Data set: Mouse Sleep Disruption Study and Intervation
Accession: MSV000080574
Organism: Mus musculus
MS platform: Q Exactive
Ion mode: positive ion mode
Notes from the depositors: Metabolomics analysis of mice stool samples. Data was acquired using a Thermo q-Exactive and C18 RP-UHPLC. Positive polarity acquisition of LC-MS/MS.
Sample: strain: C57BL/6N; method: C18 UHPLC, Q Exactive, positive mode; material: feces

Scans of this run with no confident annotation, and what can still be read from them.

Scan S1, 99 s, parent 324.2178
324.2175 100 C18H30NO4+ precursor
306.2059 39 C18H28NO3+
207.1132 19
60.0562 12
307.2089 10
84.0810 9 C5H10N+
86.0966 9 C5H12N+
101.0599 8 C5H9O2+
70.0656 6 C4H8N+
248.1645 6 C15H22NO2+
72.0812 5 C4H10N+
123.1170 5 C9H15+
55.0548 4 C4H7+
129.1025 4
97.0650 4 C6H9O+
116.0706 4 C5H10NO2+
288.1957 4 C18H26NO2+
225.1235 4
148.1118 3 C10H14N+
127.0869 3
296.0353 3
248.9722 3
ID: C18H30NO4+; most likely C18H29NO4 as [M+H]+. No structure assigned. Confidence 0.72.

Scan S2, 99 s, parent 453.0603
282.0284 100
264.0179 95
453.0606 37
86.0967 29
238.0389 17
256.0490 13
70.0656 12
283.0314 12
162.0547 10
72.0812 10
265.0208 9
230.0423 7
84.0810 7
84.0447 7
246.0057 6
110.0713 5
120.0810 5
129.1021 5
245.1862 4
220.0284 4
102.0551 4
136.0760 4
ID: By mass alone: 120.0810 C8H10N+, 86.0967 C5H12N+, 84.0810 C5H10N+, 84.0447 C4H6NO+, 72.0812 C4H10N+, 70.0656 C4H8N+. Often a marker: 86.0967 (leucine or isoleucine immonium); isomers are possible. Tentative formulas, best first: C18H17N2O10S+ (94% of fragment height). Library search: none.

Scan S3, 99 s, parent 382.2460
110.0714 100 C5H8N3+
223.1557 72 C11H19N4O+
251.1505 51 C12H19N4O2+
86.0966 30 C5H12N+
178.1341 23 C10H16N3+
382.2483 17 C18H32N5O4+ precursor
280.1655 14 C14H22N3O3+
138.0662 11 C6H8N3O+
224.1590 10
84.0811 9 C5H10N+
70.0655 9 C4H8N+
72.0812 8 C4H10N+
252.1534 7
129.1023 7 C6H13N2O+
111.0750 6
120.0810 6 C8H10N+
245.1865 4 C12H25N2O3+
84.0446 4
179.1373 4
206.1297 4
102.0550 3
116.0707 3
ID: Tentatively CCC(C)C(NC(=O)C(Cc1cnc[nH]1)NC(=O)C(N)CC(C)C)C(=O)O or a related isomer (C18H31N5O4, [M+H]+). Likely class: Polypeptides. Confidence 0.52.

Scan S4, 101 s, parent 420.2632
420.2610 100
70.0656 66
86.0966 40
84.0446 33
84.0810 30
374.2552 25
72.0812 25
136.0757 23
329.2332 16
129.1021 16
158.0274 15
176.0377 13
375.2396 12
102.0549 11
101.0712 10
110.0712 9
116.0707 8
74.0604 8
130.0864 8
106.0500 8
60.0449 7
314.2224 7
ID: By mass alone: 116.0707 C5H10NO2+, 106.0500 C3H8NO3+, 102.0549 C4H8NO2+, 101.0712 C4H9N2O+, 86.0966 C5H12N+, 84.0810 C5H10N+, 84.0446 C4H6NO+, 74.0604 C3H8NO+, 72.0812 C4H10N+, 70.0656 C4H8N+, 60.0449 C2H6NO+. Often a marker: 86.0966 (leucine or isoleucine immonium), 84.0810 (lysine or pipecolate immonium), 84.0446 (glutamate or glutamine fragment); isomers are possible. Formula: undetermined. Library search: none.

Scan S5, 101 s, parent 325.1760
325.1759 100 C16H25N2O5+ precursor
207.1131 44 C11H15N2O2+
280.1653 24
70.0655 20 C4H8N+
183.1492 14 C10H19N2O+
101.0598 11 C5H9O2+
86.0966 9 C5H12N+
116.0707 8 C5H10NO2+
84.0810 7 C5H10N+
211.1441 6 C11H19N2O2+
55.0548 6 C4H7+
208.1164 6
225.1234 5 C11H17N2O3+
189.1025 5 C11H13N2O+
110.0715 4
72.0811 4 C4H10N+
120.0810 3 C8H10N+
306.2059 3
213.1242 3 C10H17N2O3+
129.1024 3 C6H13N2O+
83.0494 3 C5H7O+
107.0603 2 C6H7N2+
ID: Ion formula C16H25N2O5+; adduct and structure open. This scan alone may not settle the call. Confidence 0.92.

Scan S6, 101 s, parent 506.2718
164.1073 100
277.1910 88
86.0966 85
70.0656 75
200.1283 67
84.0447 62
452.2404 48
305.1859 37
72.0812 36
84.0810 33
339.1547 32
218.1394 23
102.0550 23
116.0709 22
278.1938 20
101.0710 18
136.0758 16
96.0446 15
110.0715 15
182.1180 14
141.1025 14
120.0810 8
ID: Neutral losses: 3 H2O to 452.2404. By mass alone: 120.0810 C8H10N+, 116.0709 C5H10NO2+, 102.0550 C4H8NO2+, 101.0710 C4H9N2O+, 86.0966 C5H12N+, 84.0810 C5H10N+, 84.0447 C4H6NO+, 72.0812 C4H10N+, 70.0656 C4H8N+. Often a marker: 86.0966 (leucine or isoleucine immonium), 84.0810 (lysine or pipecolate immonium), 84.0447 (glutamate or glutamine fragment); isomers are possible. Formula: undetermined. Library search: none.

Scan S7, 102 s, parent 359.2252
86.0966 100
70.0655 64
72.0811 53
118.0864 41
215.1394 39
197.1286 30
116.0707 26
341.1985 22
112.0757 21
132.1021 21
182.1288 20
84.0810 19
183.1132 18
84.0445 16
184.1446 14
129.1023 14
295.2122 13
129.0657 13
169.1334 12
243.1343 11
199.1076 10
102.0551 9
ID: By mass alone: 129.0657 C5H9N2O2+, 118.0864 C5H12NO2+, 116.0707 C5H10NO2+, 102.0551 C4H8NO2+, 86.0966 C5H12N+, 84.0810 C5H10N+, 84.0445 C4H6NO+, 72.0811 C4H10N+, 70.0655 C4H8N+. Often a marker: 86.0966 (leucine or isoleucine immonium), 84.0810 (lysine or pipecolate immonium), 84.0445 (glutamate or glutamine fragment); isomers are possible. Formula: undetermined. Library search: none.

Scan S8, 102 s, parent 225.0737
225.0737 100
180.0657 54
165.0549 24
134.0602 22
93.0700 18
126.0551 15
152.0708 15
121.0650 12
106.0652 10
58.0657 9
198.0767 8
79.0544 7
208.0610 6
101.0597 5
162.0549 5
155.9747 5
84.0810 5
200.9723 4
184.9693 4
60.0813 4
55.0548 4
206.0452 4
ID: Ion formula probably C9H14NaO5+. Another ion of the same compound would help confirm this.
